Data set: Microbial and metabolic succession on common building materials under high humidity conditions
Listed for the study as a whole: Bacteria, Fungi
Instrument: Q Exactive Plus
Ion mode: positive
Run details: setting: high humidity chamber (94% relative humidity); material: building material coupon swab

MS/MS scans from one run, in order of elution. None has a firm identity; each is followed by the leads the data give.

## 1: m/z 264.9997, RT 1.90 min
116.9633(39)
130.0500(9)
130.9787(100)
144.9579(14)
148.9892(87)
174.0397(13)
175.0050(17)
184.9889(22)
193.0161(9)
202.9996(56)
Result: Probably not a sample metabolite as such: iron adduct ion, FeC7H13O7+.

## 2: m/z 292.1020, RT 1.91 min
61.9351(5)
63.0311(5)
75.0824(5)
84.0447(33) <C4H6NO+>
130.0497(100) <C5H8NO3+>
130.1590(10)
190.9993(10)
238.0708(31) <C11H12NO5+ (3 H2O lost)>
257.0065(6)
275.0933(7)
Result: Best ion formula, uncertain: C11H18NO8+.
Ranked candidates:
NC(CCC(=O)OC1OC(CO)C(O)C(O)C1O)C(=O)O as [M+H-H2O]+ 12%
CC(OC(=O)CCC(N)C(=O)OC(C)C(=O)O)C(=O)O as [M+H]+ 5%
none of these 83%

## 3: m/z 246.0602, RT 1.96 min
85.0288(7) <C4H5O2+>
102.0548(5) <C4H8NO2+>
113.0348(8)
128.0342(8) <C5H6NO3+>
130.0497(15) <C5H8NO3+>
130.9790(8)
148.9891(13)
174.0392(100) <C6H8NO5+ (C3H4O2 lost)>
187.0966(5)
228.9556(10)
Result: Best ion formula, uncertain: C9H12NO7+. This scan alone may not settle the call.

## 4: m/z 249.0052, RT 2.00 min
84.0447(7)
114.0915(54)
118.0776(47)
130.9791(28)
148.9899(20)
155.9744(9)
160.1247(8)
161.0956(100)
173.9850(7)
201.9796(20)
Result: No formula scored well. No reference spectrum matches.

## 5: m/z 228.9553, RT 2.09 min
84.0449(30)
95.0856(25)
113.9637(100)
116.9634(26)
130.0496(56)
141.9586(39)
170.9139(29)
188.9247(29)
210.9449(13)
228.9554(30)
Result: Precursor loses H2O to 210.9449. No formula scored well. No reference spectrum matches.

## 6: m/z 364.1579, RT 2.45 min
79.0548(14) <C6H7+>
93.0703(36) <C7H9+>
105.0699(12) <C8H9+>
107.0494(34) <C7H7O+>
119.0487(9) <C8H7O+>
121.0648(32) <C8H9O+>
123.0810(11) <C8H11O+>
149.0594(67) <C9H9O2+>
167.0701(100) <C9H11O3+>
316.3299(9)
Result: Tentatively aucubin, OCC1=CC(O)C2C=COC(OC3OC(CO)C(O)C(O)C3O)C12 or a related isomer (C15H22O9, [M+NH4]+). Class: Prenol lipids.
Ranked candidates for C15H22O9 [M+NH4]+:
aucubin, OCC1=CC(O)C2C=COC(OC3OC(CO)C(O)C(O)C3O)C12 68%
CC12OC1CC1(O)C=COC(OC3OC(CO)C(O)C(O)C3O)C12 4%
OCC1=CC(O)C2C=COC(OC3C(O)OC(CO)C(O)C3O)C12 3%
none of these 25%

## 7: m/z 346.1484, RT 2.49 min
69.0340(9) <C4H5O+>
75.0267(46)
85.0290(46) <C4H5O2+>
93.0371(10)
98.9844(12)
107.0495(17) <C7H7O+>
121.0649(12) <C8H9O+>
149.0596(100) <C9H9O2+>
286.2187(11)
304.2311(29)
Result: C15H24NO8+; most likely C15H20O8 as [M+NH4]+. No structure assigned.
Ranked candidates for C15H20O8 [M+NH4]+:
Dihydromelilotoside, O=C(O)CCc1ccccc1OC1OC(CO)C(O)C(O)C1O 10%
none of these 90%

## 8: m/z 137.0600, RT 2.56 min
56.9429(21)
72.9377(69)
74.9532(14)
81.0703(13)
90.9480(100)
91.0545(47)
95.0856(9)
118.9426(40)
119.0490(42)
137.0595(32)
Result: C8H9O2+; most likely C8H8O2 as [M+H]+. No structure assigned. Much of the strong signal is not assigned to this ion.

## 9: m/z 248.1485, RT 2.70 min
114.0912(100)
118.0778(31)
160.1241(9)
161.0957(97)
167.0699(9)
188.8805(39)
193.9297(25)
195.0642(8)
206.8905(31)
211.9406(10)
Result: Best ion formula, uncertain: C11H22NO5+. This scan alone may not settle the call.

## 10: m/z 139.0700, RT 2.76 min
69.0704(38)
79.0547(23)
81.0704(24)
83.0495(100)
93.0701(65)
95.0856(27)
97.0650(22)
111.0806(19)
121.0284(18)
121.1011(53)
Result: No formula scored well. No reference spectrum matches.

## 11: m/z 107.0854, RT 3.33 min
70.9423(11)
78.9978(6)
79.0547(100) <C6H7+ (C2H4 lost)>
80.0497(7)
89.0600(12)
91.0546(98) <C7H7+ (CH4 lost)>
93.0574(21)
95.0492(31)
105.0701(39)
107.0857(95) <precursor>
Result: Best ion formula, uncertain: C8H11+. May be an in-source fragment.

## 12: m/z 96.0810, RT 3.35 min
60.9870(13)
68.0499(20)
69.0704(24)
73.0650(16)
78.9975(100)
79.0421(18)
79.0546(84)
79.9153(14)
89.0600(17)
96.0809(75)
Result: The ion is C6H10N+. This scan alone may not settle the call.

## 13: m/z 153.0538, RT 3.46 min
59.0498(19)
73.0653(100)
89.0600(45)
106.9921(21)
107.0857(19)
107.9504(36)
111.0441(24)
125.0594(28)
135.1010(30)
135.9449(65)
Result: Precursor loses CO to 125.0594, C2H2O to 111.0441. Fragments with one fitting formula: 111.0441 C6H7O2+, 89.0600 C4H9O2+, 73.0653 C4H9O+, 59.0498 C3H7O+. Often a marker: 89.0600 (polyethylene glycol unit); isomers are possible. No formula scored well. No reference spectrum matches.

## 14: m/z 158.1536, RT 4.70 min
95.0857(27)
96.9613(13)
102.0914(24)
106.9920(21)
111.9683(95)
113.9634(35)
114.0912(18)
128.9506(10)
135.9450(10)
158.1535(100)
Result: Best ion formula, uncertain: C9H20NO+.

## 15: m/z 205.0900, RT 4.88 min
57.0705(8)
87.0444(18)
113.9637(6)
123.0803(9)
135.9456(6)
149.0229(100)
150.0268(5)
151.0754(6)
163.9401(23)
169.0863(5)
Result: Fragments with one fitting formula: 87.0444 C4H7O2+, 57.0705 C4H9+. No formula scored well. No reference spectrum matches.

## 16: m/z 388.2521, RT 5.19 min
72.9197(7)
89.0600(100) <C4H9O2+>
90.0254(7)
111.0443(13) <C6H7O2+>
129.0547(13) <C6H9O3+>
133.0856(58) <C6H13O3+>
240.2827(9)
278.7083(7)
294.0567(7)
320.3493(9)
Result: Likely Octaethylene glycol, OCCOCCOCCOCCOCCOCCOCCOCCO or a close isomer (C16H34O9, [M+NH4]+).
Ranked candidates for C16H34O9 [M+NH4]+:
Octaethylene glycol, OCCOCCOCCOCCOCCOCCOCCOCCO 33%
none of these 67%

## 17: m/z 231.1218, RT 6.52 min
101.0597(11) <C5H9O2+>
107.0862(26) <C8H11+>
111.0440(82) <C6H7O2+>
121.1009(33) <C9H13+>
131.0856(14) <C10H11+>
149.0958(100) <C10H13O+ (CH6O4 lost)>
153.0910(14) <C9H13O2+ (C2H6O3 lost)>
167.1061(27) <C10H15O2+ (CH2O2 + H2O lost)>
177.0905(54) <C11H13O2+ (3 H2O lost)>
195.1017(36) <C11H15O3+ (2 H2O lost)>
Result: C11H19O5+; most likely C11H18O5 as [M+H]+. No structure assigned.
Ranked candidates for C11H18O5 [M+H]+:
6-oxoundecanedioic acid, O=C(O)CCCCC(=O)CCCCC(=O)O 19%
none of these 81%

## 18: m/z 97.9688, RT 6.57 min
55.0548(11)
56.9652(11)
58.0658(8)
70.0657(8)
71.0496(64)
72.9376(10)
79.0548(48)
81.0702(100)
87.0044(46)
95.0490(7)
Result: No formula scored well. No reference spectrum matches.

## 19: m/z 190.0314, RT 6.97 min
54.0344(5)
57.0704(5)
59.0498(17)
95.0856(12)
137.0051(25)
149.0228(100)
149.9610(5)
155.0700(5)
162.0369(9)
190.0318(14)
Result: Best ion formula, uncertain: C10H8NOS+. This spectrum alone may not be enough to confirm it. Much of the strong signal is not assigned to this ion.

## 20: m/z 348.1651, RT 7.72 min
107.0859(8) <C8H11+>
111.0440(11) <C6H7O2+>
121.1009(17) <C9H13+>
125.0595(16) <C7H9O2+>
153.0541(34) <C8H9O3+>
167.1063(14) <C10H15O2+>
221.1160(21) <C13H17O3+>
249.1114(100) <C14H17O4+ (CH9NO4 lost)>
250.1153(13)
267.1223(27) <C14H19O5+ (CH7NO3 lost)>
Result: Best ion formula, uncertain: C15H26NO8+.

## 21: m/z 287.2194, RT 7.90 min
69.0704(37) <C5H9+>
95.0493(11) <C6H7O+>
107.0490(29) <C7H7O+>
111.1168(33) <C8H15+>
119.0854(79) <C9H11+>
125.0599(12) <C7H9O2+>
135.0799(27) <C9H11O+>
184.1690(100)
209.1177(11)
251.1260(13)
Result: The ion is C16H31O4+. This scan alone may not settle the call.

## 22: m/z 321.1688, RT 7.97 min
159.1172(20) <C12H15+>
161.1325(21) <C12H17+>
205.1220(17) <C13H17O2+>
211.1481(18) <C16H19+>
229.1581(100) <C16H21O+ (C2H4O4 lost)>
230.1625(20)
233.1174(21) <C14H17O3+ (C4H8O2 lost)>
257.1528(90) <C17H21O2+ (CH2O2 + H2O lost)>
279.1224(25) <C15H19O5+ (C3H6 lost)>
303.1589(19) <C18H23O4+ (H2O lost)>
Result: C18H25O5+; most likely C18H24O5 as [M+H]+. No structure assigned.

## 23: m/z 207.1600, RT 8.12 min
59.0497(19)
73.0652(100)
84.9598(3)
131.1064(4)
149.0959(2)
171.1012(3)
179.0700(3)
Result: Fragments with one fitting formula: 73.0652 C4H9O+, 59.0497 C3H7O+. No formula scored well. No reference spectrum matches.

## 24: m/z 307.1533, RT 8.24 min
111.0442(27) <C6H7O2+>
145.1012(20) <C11H13+>
185.0960(36) <C13H13O+>
197.0972(21)
232.1543(100)
233.1564(22)
243.1377(67) <C16H19O2+ (CH2O2 + H2O lost)>
255.1387(23)
261.1483(36) <C16H21O3+ (CH2O2 lost)>
307.1534(20) <precursor>
Result: C17H23O5+; most likely C17H22O5 as [M+H]+. No structure assigned.

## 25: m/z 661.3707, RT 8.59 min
72.9193(6)
185.0952(40) <C13H13O+>
203.1062(7) <C13H15O2+>
313.1784(100) <C20H25O3+>
314.1826(21)
331.1888(62) <C20H27O4+>
455.7321(6)
585.3851(6)
598.2472(6)
599.0660(8)
Result: Best ion formula, uncertain: C40H53O8+. Class: Prenol lipids. Another ion of the same compound would help confirm this.

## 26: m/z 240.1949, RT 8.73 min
59.0498(10) <C3H7O+>
103.0755(11) <C5H11O2+>
105.0335(11) <C7H5O+>
111.0440(76) <C6H7O2+>
112.0477(4)
128.1432(10) <C8H18N+>
130.1587(100) <C8H20N+>
149.0229(11)
163.0751(7)
225.0425(4)
Result: C14H26NO2+; most likely C14H25NO2 as [M+H]+. No structure assigned.
Ranked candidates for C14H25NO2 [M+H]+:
[5-[(octylamino)methyl]furan-2-yl]methanol, CCCCCCCCNCc1ccc(CO)o1 45%
[5-[(dibutylamino)methyl]furan-2-yl]methanol, CCCCN(CCCC)Cc1ccc(CO)o1 24%
[5-[[bis(2-methylpropyl)amino]methyl]furan-2-yl]methanol, CC(C)CN(Cc1ccc(CO)o1)CC(C)C 4%
none of these 27%

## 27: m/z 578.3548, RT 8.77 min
83.0860(26) <C6H11+>
97.1015(27) <C7H13+>
125.0961(52) <C8H13O+>
157.0856(52) <C8H13O3+>
171.1011(70) <C9H15O3+>
189.1119(47) <C9H17O4+>
213.1110(60) <C11H17O4+>
227.1269(100) <C12H19O4+>
245.1375(42) <C12H21O5+>
355.2094(30) <C19H31O6+>
Result: Best ion formula, uncertain: C28H52NO11+.

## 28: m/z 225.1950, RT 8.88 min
73.0652(26) <C4H9O+>
99.9693(9)
100.1122(37) <C6H14N+>
117.9797(16)
133.1009(15) <C10H13+ (C3H12N2O lost)>
143.9585(12)
150.0261(10)
151.0281(11)
161.9694(8)
225.1954(100) <precursor>
Result: [M+H]+ of C13H24N2O; best candidate, uncertain: Dicyclohexylurea, O=C(NC1CCCCC1)NC1CCCCC1.
Ranked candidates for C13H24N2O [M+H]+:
Dicyclohexylurea, O=C(NC1CCCCC1)NC1CCCCC1 65%
none of these 35%

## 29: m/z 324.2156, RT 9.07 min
85.0652(5) <C5H9O+>
95.0855(6) <C7H11+>
133.1010(19) <C10H13+>
149.0230(7) <C8H5O3+>
176.9984(5)
201.1267(43)
243.1372(26) <C16H19O2+ (C2H11NO2 lost)>
243.1737(100) <C17H23O+ (CH7NO3 lost)>
244.1756(13)
271.1667(38)
Result: Best ion formula, uncertain: C18H30NO4+. Another ion of the same compound would help confirm this.

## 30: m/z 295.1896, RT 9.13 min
115.0388(17) <C5H7O3+>
129.0180(17) <C5H5O4+>
133.0490(4)
139.1114(3)
149.0232(12) <C8H5O3+>
157.0492(100) <C7H9O4+>
158.0526(14)
175.1124(5) <C12H15O+>
221.1164(12) <C13H17O3+ (C4H10O lost)>
277.2167(3)
Result: C17H27O4+; most likely C17H26O4 as [M+H]+. No structure assigned.
